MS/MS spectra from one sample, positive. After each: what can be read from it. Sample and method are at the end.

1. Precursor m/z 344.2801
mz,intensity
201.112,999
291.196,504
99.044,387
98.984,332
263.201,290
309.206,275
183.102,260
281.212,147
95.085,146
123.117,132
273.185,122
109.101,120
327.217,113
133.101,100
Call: Best ion formula, uncertain: C19H38NO4+. (p = 0.77). Elutes at 9.3 min.
Assigned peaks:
  95.085 C7H11+
  99.044 C5H7O2+
  109.101 C8H13+
  123.117 C9H15+
  133.101 C10H13+
  183.102 C10H15O3+
  201.112 C10H17O4+
  263.201 C17H27O2+ (C2H11NO2 lost)
  281.212 C17H29O3+ (C2H9NO lost)

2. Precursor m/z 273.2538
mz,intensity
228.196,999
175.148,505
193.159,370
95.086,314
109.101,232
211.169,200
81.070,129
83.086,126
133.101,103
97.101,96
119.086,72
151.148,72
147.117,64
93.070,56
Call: Precursor loses C2H7N to 228.196. By mass alone: 151.148 C11H19+, 109.101 C8H13+, 97.101 C7H13+, 95.086 C7H11+, 83.086 C6H11+, 81.070 C6H9+. Formula candidates: C15H33N2O2+ (score 0.19, explains 70%). Elutes at 8.1 min.

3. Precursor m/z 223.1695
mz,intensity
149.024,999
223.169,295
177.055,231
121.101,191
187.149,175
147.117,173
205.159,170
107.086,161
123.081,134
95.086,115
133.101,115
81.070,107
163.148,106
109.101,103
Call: Ion formula C14H23O2+; adduct and structure open. (p = 0.96). Elutes at 8.8 min.
Assigned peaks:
  81.070 C6H9+
  95.086 C7H11+
  107.086 C8H11+
  109.101 C8H13+
  133.101 C10H13+ (C4H10O2 lost)
  147.117 C11H15+ (C3H8O2 lost)
  163.148 C12H19+ (C2H4O2 lost)
  187.149 C14H19+ (2 H2O lost)
  205.159 C14H21O+ (H2O lost)
  223.169 C14H23O2+ (precursor)

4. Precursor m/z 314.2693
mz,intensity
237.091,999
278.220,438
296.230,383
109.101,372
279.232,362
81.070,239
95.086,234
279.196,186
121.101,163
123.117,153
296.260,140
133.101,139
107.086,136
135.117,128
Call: Ion formula C18H36NO3+; adduct and structure open. Elutes at 9.9 min.

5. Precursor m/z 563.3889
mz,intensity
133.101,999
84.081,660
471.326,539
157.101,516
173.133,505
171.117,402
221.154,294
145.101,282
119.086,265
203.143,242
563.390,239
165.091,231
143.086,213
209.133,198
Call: By mass alone: 173.133 C13H17+, 171.117 C13H15+, 165.091 C10H13O2+, 157.101 C12H13+, 145.101 C11H13+, 143.086 C11H11+, 133.101 C10H13+, 119.086 C9H11+, 84.081 C5H10N+. Commonly read as 84.081 (lysine or pipecolate immonium), though other structures fit. Elutes at 9.9 min.

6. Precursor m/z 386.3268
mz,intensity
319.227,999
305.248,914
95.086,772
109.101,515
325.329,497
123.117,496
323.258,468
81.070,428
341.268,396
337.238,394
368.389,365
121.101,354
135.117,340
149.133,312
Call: Ion C22H44NO4+, likely [M+NH4]+ of C22H40O4; structure open. (p = 0.94). Elutes at 10.2 min.
Assigned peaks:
  81.070 C6H9+
  95.086 C7H11+
  109.101 C8H13+
  123.117 C9H15+
  135.117 C10H15+
  149.133 C11H17+
  305.248 C20H33O2+ (C2H11NO2 lost)
  323.258 C20H35O3+ (C2H9NO lost)
  341.268 C20H37O4+ (C2H7N lost)

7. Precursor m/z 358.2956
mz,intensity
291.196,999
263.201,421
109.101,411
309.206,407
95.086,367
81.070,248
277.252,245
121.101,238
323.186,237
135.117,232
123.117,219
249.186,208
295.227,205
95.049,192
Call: Best ion formula, uncertain: C20H40NO4+. A better scan would help confirm this. (p = 0.76). Elutes at 9.7 min.
Assigned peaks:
  81.070 C6H9+
  95.049 C6H7O+
  95.086 C7H11+
  109.101 C8H13+
  123.117 C9H15+
  135.117 C10H15+
  263.201 C17H27O2+ (C3H13NO2 lost)
  277.252 C19H33O+ (CH7NO3 lost)
  295.227 C18H31O3+ (C2H9NO lost)

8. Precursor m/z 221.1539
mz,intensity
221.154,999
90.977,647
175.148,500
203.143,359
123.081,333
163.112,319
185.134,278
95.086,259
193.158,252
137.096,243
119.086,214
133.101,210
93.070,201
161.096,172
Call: Ion formula C14H21O2+; adduct and structure open. (p = 1.00). Elutes at 8.0 min.
Assigned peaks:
  93.070 C7H9+
  95.086 C7H11+
  119.086 C9H11+
  133.101 C10H13+ (C4H8O2 lost)
  137.096 C9H13O+ (C5H8O lost)
  161.096 C11H13O+ (C3H8O lost)
  163.112 C11H15O+ (C3H6O lost)
  175.148 C13H19+ (CH2O2 lost)
  193.158 C13H21O+ (CO lost)
  203.143 C14H19O+ (H2O lost)
  221.154 C14H21O2+ (precursor)

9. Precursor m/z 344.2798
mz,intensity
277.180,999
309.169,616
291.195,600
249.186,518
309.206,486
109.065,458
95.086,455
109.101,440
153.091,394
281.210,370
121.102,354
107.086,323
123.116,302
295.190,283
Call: Best ion formula, uncertain: C19H38NO4+. (p = 0.56). Elutes at 9.4 min.
Assigned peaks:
  95.086 C7H11+
  107.086 C8H11+
  109.065 C7H9O+
  109.101 C8H13+
  123.116 C9H15+
  153.091 C9H13O2+
  249.186 C16H25O2+ (C3H13NO2 lost)

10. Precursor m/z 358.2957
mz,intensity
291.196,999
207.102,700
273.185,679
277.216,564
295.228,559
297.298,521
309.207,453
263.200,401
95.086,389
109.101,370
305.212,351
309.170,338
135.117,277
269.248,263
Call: Ion C20H40NO4+, likely [M+NH4]+ of C20H36O4; structure open. A better scan would help confirm this. (p = 0.92). Elutes at 9.8 min.
Assigned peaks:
  95.086 C7H11+
  109.101 C8H13+
  135.117 C10H15+
  263.200 C17H27O2+ (C3H13NO2 lost)
  269.248 C17H33O2+ (C3H7NO2 lost)
  277.216 C18H29O2+ (C2H11NO2 lost)
  295.228 C18H31O3+ (C2H9NO lost)

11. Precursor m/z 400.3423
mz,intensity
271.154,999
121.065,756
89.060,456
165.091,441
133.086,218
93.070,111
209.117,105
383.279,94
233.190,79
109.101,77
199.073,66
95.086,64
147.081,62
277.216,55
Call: Ion formula C23H46NO4+; adduct and structure open. (p = 0.94). Elutes at 10.3 min.
Assigned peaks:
  93.070 C7H9+
  95.086 C7H11+
  109.101 C8H13+
  121.065 C8H9O+
  147.081 C10H11O+
  165.091 C10H13O2+
  209.117 C12H17O3+

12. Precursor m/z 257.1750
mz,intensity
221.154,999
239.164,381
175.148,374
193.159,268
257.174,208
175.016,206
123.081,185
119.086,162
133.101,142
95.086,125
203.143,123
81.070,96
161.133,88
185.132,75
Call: Ion C14H25O4+, likely [M+H]+ of C14H24O4; structure open. Likely class: Fatty Acyls. (p = 0.94). Elutes at 8.2 min.
Assigned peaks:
  81.070 C6H9+
  95.086 C7H11+
  119.086 C9H11+
  133.101 C10H13+
  161.133 C12H17+ (C2H8O4 lost)
  175.148 C13H19+ (CH6O4 lost)
  185.132 C14H17+ (H8O4 lost)
  193.159 C13H21O+ (CH2O2 + H2O lost)
  203.143 C14H19O+ (3 H2O lost)
  221.154 C14H21O2+ (2 H2O lost)
  239.164 C14H23O3+ (H2O lost)
  257.174 C14H25O4+ (precursor)

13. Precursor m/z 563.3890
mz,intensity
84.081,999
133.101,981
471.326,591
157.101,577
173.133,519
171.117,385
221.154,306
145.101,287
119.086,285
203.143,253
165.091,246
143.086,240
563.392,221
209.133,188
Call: By mass alone: 173.133 C13H17+, 171.117 C13H15+, 165.091 C10H13O2+, 157.101 C12H13+, 145.101 C11H13+, 143.086 C11H11+, 133.101 C10H13+, 119.086 C9H11+, 84.081 C5H10N+. Commonly read as 84.081 (lysine or pipecolate immonium), though other structures fit. Formula candidates: C32H55N2O4S+ (score 0.08, explains 100%). Elutes at 10.0 min.

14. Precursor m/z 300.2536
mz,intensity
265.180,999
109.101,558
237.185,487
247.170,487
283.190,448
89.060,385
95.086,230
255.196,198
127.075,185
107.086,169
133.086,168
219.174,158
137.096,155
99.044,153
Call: Ion formula C17H34NO3+; adduct and structure open. (p = 0.98). Elutes at 9.3 min.
Assigned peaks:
  95.086 C7H11+
  99.044 C5H7O2+
  107.086 C8H11+
  109.101 C8H13+
  127.075 C7H11O2+
  137.096 C9H13O+
  219.174 C15H23O+ (C2H11NO2 lost)
  237.185 C15H25O2+ (C2H9NO lost)
  255.196 C15H27O3+ (C2H7N lost)

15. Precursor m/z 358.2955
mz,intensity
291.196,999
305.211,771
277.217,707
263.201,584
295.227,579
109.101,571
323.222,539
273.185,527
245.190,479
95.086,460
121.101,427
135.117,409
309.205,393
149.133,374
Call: Best ion formula, uncertain: C20H40NO4+. A better scan would help confirm this. (p = 0.76). Elutes at 9.6 min.
Assigned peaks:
  95.086 C7H11+
  109.101 C8H13+
  135.117 C10H15+
  149.133 C11H17+
  245.190 C17H25O+
  263.201 C17H27O2+ (C3H13NO2 lost)
  277.217 C18H29O2+ (C2H11NO2 lost)
  295.227 C18H31O3+ (C2H9NO lost)

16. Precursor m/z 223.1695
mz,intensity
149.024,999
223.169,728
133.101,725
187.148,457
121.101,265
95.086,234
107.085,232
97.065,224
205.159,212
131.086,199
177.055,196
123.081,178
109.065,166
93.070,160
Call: Ion formula C14H23O2+; adduct and structure open. (p = 1.00). Elutes at 9.2 min.
Assigned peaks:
  93.070 C7H9+
  95.086 C7H11+
  97.065 C6H9O+
  107.085 C8H11+
  109.065 C7H9O+
  133.101 C10H13+ (C4H10O2 lost)
  187.148 C14H19+ (2 H2O lost)
  205.159 C14H21O+ (H2O lost)
  223.169 C14H23O2+ (precursor)

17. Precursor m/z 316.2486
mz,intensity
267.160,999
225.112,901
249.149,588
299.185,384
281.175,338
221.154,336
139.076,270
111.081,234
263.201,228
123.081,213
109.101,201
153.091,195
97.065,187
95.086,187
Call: Ion C17H34NO4+, likely [M+NH4]+ of C17H30O4; structure open. (p = 0.71). Elutes at 8.6 min.
Assigned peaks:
  95.086 C7H11+
  97.065 C6H9O+
  109.101 C8H13+
  111.081 C7H11O+
  139.076 C8H11O2+
  153.091 C9H13O2+
  221.154 C14H21O2+ (C3H13NO2 lost)
  263.201 C17H27O2+ (2 H2O + NH3 lost)

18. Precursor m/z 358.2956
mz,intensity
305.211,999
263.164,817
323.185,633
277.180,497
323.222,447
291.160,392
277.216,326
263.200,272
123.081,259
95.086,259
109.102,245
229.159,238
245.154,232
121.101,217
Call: Ion C20H40NO4+, likely [M+NH4]+ of C20H36O4; structure open. Some main peaks are unassigned, so the spectrum may be mixed. Elutes at 9.4 min.

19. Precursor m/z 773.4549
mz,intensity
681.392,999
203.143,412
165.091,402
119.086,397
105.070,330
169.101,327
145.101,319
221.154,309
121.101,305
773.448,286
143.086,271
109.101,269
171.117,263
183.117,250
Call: By mass alone: 171.117 C13H15+, 169.101 C13H13+, 145.101 C11H13+, 143.086 C11H11+, 119.086 C9H11+, 109.101 C8H13+, 105.070 C8H9+. Elutes at 10.1 min.

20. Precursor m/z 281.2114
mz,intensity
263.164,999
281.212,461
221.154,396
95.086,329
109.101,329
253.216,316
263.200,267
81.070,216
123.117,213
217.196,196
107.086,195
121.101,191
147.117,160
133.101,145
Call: Ion formula C17H29O3+; adduct and structure open. (p = 0.97). Elutes at 9.7 min.
Assigned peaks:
  81.070 C6H9+
  95.086 C7H11+
  107.086 C8H11+
  109.101 C8H13+
  123.117 C9H15+
  133.101 C10H13+
  147.117 C11H15+
  217.196 C16H25+ (CH2O2 + H2O lost)
  221.154 C14H21O2+ (C3H8O lost)
  253.216 C16H29O2+ (CO lost)
  263.200 C17H27O2+ (H2O lost)
  281.212 C17H29O3+ (precursor)

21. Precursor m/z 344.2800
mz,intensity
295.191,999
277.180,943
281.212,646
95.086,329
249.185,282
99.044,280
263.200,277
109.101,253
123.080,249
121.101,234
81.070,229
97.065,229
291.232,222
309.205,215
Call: Ion C19H38NO4+, likely [M+NH4]+ of C19H34O4; structure open. (p = 0.91). Elutes at 9.6 min.
Assigned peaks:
  81.070 C6H9+
  95.086 C7H11+
  97.065 C6H9O+
  99.044 C5H7O2+
  109.101 C8H13+
  249.185 C16H25O2+ (C3H13NO2 lost)
  263.200 C17H27O2+ (C2H11NO2 lost)
  281.212 C17H29O3+ (C2H9NO lost)
  291.232 C19H31O2+ (2 H2O + NH3 lost)

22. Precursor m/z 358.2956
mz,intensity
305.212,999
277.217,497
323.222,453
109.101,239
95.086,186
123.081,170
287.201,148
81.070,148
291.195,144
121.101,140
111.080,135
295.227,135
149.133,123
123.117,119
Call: Best ion formula, uncertain: C20H40NO4+. A better scan would help confirm this. (p = 0.71). Elutes at 9.5 min.
Assigned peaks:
  81.070 C6H9+
  95.086 C7H11+
  109.101 C8H13+
  111.080 C7H11O+
  123.117 C9H15+
  149.133 C11H17+
  277.217 C18H29O2+ (C2H11NO2 lost)
  295.227 C18H31O3+ (C2H9NO lost)

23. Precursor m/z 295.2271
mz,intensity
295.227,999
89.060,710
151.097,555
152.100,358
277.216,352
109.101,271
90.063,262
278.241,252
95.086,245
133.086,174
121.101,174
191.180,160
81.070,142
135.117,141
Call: Ion C18H31O3+, likely [M+H]+ of C18H30O3; structure open. (p = 0.88). Elutes at 9.9 min.
Assigned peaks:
  81.070 C6H9+
  95.086 C7H11+
  109.101 C8H13+
  135.117 C10H15+
  191.180 C14H23+
  277.216 C18H29O2+ (H2O lost)
  295.227 C18H31O3+ (precursor)

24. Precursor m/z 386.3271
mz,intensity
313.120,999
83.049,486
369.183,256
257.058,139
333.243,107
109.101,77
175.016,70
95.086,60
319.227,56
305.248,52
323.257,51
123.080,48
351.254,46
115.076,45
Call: Best ion formula, uncertain: C22H44NO4+. Some main peaks are unassigned, so the spectrum may be mixed. Elutes at 10.0 min.

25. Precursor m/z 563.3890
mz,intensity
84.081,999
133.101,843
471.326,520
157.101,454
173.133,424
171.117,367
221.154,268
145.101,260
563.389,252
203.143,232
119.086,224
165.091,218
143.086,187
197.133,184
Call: By mass alone: 173.133 C13H17+, 171.117 C13H15+, 165.091 C10H13O2+, 157.101 C12H13+, 145.101 C11H13+, 143.086 C11H11+, 133.101 C10H13+, 119.086 C9H11+, 84.081 C5H10N+. Commonly read as 84.081 (lysine or pipecolate immonium), though other structures fit. Formula candidates: C32H55N2O4S+ (score 0.08, explains 100%). Elutes at 9.8 min.

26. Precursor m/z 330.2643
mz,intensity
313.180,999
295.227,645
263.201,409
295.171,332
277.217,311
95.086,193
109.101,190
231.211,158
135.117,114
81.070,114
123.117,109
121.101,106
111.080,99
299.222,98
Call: Ion C18H36NO4+, likely [M+NH4]+ of C18H32O4; structure open. (p = 0.97). Elutes at 9.8 min.
Assigned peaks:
  81.070 C6H9+
  95.086 C7H11+
  109.101 C8H13+
  111.080 C7H11O+
  123.117 C9H15+
  135.117 C10H15+
  231.211 C17H27+ (CH9NO4 lost)
  263.201 C17H27O2+ (CH9NO2 lost)
  277.217 C18H29O2+ (2 H2O + NH3 lost)
  295.227 C18H31O3+ (H2O + NH3 lost)
  299.222 C17H31O4+ (CH5N lost)

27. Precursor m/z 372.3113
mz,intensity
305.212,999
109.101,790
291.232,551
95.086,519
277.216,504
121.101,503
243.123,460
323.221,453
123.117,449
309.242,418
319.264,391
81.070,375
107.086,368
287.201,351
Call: Ion C21H42NO4+, likely [M+NH4]+ of C21H38O4; structure open. (p = 0.94). Elutes at 10.0 min.
Assigned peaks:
  81.070 C6H9+
  95.086 C7H11+
  107.086 C8H11+
  109.101 C8H13+
  123.117 C9H15+
  277.216 C18H29O2+ (C3H13NO2 lost)
  291.232 C19H31O2+ (C2H11NO2 lost)
  309.242 C19H33O3+ (C2H9NO lost)
  319.264 C21H35O2+ (2 H2O + NH3 lost)

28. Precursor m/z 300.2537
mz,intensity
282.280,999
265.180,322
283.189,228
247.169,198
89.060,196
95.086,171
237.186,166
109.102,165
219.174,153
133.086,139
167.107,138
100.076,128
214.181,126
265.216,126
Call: Best ion formula, uncertain: C17H34NO3+. Elutes at 9.4 min.

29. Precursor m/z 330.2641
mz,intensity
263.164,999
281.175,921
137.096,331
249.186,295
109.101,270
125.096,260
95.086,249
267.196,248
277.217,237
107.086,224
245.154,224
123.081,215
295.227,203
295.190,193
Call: Ion C18H36NO4+, likely [M+NH4]+ of C18H32O4; structure open. (p = 0.93). Elutes at 9.1 min.
Assigned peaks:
  95.086 C7H11+
  107.086 C8H11+
  109.101 C8H13+
  125.096 C8H13O+
  137.096 C9H13O+
  249.186 C16H25O2+ (C2H11NO2 lost)
  267.196 C16H27O3+ (C2H9NO lost)
  277.217 C18H29O2+ (2 H2O + NH3 lost)
  295.227 C18H31O3+ (H2O + NH3 lost)

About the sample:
Source given for the study: Ocean Environmental Samples
Mass spectrometer: Q Exactive
Run details: method: Q Exactive LC-MS
Study: 220420 PlumesBlooms EnvMetabOrbi
MassIVE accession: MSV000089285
